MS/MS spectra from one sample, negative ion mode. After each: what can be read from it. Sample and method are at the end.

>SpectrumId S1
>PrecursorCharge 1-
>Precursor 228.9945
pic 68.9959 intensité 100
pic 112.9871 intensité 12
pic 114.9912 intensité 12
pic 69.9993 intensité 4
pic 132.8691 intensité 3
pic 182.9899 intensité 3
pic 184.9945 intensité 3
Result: Composition C4H3F6O4-; not identified further. Class: Organooxygen compounds. This scan alone may not settle the call. Retention 14 s. Energy setting: 53.
Assigned peaks: m/z 68.9959 CF3-

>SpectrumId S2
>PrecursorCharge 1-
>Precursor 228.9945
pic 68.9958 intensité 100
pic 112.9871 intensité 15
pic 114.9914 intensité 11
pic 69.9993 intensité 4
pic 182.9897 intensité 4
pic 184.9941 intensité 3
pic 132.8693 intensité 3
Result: Composition C4H3F6O4-; not identified further. Class: Organooxygen compounds. This scan alone may not settle the call. Retention 40 s. Energy setting: 53.
Assigned peaks: m/z 68.9958 CF3-

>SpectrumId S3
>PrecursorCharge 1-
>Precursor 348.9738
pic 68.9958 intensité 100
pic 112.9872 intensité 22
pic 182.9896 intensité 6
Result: Formula candidates: C13H5ClF3O6- (66% of fragment height). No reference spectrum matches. Retention 60 s. Energy setting: 53.

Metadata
Mass spectrometer: Thermo Q Exactive Orbitrap
Run type: blank
Study: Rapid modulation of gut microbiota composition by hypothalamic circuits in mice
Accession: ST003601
